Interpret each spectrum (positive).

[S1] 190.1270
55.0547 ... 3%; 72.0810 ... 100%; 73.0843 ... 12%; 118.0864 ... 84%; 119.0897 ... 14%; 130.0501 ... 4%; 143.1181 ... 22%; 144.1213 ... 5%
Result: C9H20NOS+; most likely C9H19NOS as [M+H]+. No structure assigned. Much of the strong signal is not assigned to this ion. RT = 0.3 min

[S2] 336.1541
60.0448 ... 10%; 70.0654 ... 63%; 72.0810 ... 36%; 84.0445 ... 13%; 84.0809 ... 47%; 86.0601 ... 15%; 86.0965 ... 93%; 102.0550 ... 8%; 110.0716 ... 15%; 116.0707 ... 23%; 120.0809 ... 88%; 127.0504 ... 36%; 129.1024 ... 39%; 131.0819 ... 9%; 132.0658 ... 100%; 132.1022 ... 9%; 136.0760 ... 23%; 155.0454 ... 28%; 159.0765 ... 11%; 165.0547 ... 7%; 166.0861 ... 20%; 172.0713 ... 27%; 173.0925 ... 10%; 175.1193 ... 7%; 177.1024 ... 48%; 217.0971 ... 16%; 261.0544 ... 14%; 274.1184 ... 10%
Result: Best ion formula, uncertain: C16H22N3O5+. This scan alone may not settle the call. RT = 0.8 min.
Annotated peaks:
  m/z 60.0448 C2H6NO+
  m/z 70.0654 C4H8N+
  m/z 72.0810 C4H10N+
  m/z 84.0445 C4H6NO+
  m/z 84.0809 C5H10N+
  m/z 86.0601 C4H8NO+
  m/z 86.0965 C5H12N+
  m/z 102.0550 C4H8NO2+
  m/z 110.0716 C5H8N3+
  m/z 116.0707 C5H10NO2+
  m/z 120.0809 C8H10N+
  m/z 127.0504 C5H7N2O2+
  m/z 129.1024 C6H13N2O+
  m/z 131.0819 C5H11N2O2+
  m/z 132.0658 C5H10NO3+
  m/z 132.1022 C6H14NO2+
  m/z 136.0760 C8H10NO+
  m/z 155.0454 C6H7N2O3+ loss of C10H15NO2
  m/z 159.0765 C6H11N2O3+ loss of C10H11NO2
  m/z 165.0547 C9H9O3+ loss of C7H13N3O2
  m/z 166.0861 C9H12NO2+ loss of C7H10N2O3
  m/z 172.0713 C6H10N3O3+ loss of C10H12O2
  m/z 173.0925 C7H13N2O3+ loss of C9H9NO2
  m/z 177.1024 C10H13N2O+ loss of C6H9NO4
  m/z 217.0971 C12H13N2O2+ loss of C4H9NO3
  m/z 274.1184 C14H16N3O3+ loss of C2H6O2
Candidates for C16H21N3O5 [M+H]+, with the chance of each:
  NCC(=O)NC(Cc1ccccc1)C(=O)N1CC(O)CC1C(=O)O (in silico), p=8%
  NC(Cc1ccccc1)C(=O)NCC(=O)N1CC(O)CC1C(=O)O (in silico), p=5%
  something else, p=87%

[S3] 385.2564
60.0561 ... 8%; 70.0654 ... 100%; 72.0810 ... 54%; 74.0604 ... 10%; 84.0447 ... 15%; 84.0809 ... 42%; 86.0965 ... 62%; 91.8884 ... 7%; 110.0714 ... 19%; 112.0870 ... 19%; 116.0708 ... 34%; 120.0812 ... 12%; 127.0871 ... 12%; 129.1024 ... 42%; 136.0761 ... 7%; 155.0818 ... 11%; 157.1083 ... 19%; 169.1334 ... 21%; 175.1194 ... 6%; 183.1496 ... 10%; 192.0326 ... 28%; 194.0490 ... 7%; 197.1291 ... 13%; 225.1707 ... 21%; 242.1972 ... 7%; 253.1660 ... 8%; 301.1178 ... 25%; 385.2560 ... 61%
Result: C17H33N6O4+; most likely C17H32N6O4 as [M+H]+. No structure assigned. RT = 1.0 min.
Annotated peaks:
  m/z 70.0654 C4H8N+
  m/z 72.0810 C4H10N+
  m/z 74.0604 C3H8NO+
  m/z 84.0447 C4H6NO+
  m/z 84.0809 C5H10N+
  m/z 86.0965 C5H12N+
  m/z 110.0714 C5H8N3+
  m/z 112.0870 C5H10N3+
  m/z 116.0708 C5H10NO2+
  m/z 120.0812 C8H10N+
  m/z 127.0871 C6H11N2O+
  m/z 129.1024 C6H13N2O+
  m/z 136.0761 C8H10NO+
  m/z 155.0818 C7H11N2O2+
  m/z 157.1083 C6H13N4O+
  m/z 169.1334 C9H17N2O+
  m/z 175.1194 C6H15N4O2+
  m/z 183.1496 C10H19N2O+
  m/z 197.1291 C10H17N2O2+ loss of C7H16N4O2
  m/z 225.1707 C11H21N4O+ loss of C6H12N2O3
  m/z 242.1972 C11H24N5O+ loss of C6H9NO3
  m/z 253.1660 C12H21N4O2+ loss of C5H12N2O2
  m/z 385.2560 C17H33N6O4+ precursor

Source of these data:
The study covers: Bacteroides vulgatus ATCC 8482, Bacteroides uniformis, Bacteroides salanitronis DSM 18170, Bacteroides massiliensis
Instrument: Q Exactive
Preparation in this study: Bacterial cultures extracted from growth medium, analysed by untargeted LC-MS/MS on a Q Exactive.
Treatment: bile acids added
Time: 72 h
Material: bacterial culture
Strain: G000012845 | Parabacteroides distasonis CL03T12C09
Study: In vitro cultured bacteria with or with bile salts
Keywords: Bile acids, Mono-culture
Accession: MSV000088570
